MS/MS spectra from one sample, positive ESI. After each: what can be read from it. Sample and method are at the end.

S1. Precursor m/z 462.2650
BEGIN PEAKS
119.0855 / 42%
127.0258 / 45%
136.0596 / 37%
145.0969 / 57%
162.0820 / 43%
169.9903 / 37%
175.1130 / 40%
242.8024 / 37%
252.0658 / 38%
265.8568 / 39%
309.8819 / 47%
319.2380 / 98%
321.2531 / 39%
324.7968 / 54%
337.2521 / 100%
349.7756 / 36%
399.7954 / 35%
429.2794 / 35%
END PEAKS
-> By mass alone: 145.0969 C6H13N2O2+, 119.0855 C9H11+. The spectrum may be mixed. It comes off at 18.1 min. Collision energy 15.

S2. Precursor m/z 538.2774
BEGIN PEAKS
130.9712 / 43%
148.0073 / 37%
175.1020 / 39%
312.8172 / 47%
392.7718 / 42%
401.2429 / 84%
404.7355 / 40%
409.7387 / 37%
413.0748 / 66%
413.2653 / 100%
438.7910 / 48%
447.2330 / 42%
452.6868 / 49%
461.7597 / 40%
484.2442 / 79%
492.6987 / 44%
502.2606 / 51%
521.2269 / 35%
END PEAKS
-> Tentative composition C26H45NNaO7S+. This scan alone may not settle the call. Much of the strong signal is not assigned to this ion. The spectrum may be mixed. It comes off at 18.1 min. Collision energy 15.

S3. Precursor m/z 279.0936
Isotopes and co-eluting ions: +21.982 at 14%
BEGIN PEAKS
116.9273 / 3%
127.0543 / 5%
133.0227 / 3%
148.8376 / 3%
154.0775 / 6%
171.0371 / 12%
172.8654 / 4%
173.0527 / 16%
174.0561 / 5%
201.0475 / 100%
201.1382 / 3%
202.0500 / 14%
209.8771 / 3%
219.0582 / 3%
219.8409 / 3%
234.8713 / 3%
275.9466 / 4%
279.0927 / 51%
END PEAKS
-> Tentatively Triphenylphosphine oxide, O=P(c1ccccc1)(c1ccccc1)c1ccccc1 (C18H15OP, [M+H]+). Likely class: Benzene and substituted derivatives. This scan alone may not settle the call. Estimated probability 0.66. It comes off at 19.1 min. Collision energy 15.
Structure candidates for C18H15OP [M+H]+, most likely first: Triphenylphosphine oxide, O=P(c1ccccc1)(c1ccccc1)c1ccccc1, p=66%; not listed, p=34%
Peak formulas, by exact mass: 201.0475 C12H10OP+; 279.0927 C18H16OP+ (precursor)

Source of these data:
Acquired on: Waters SYNAPT G2-S
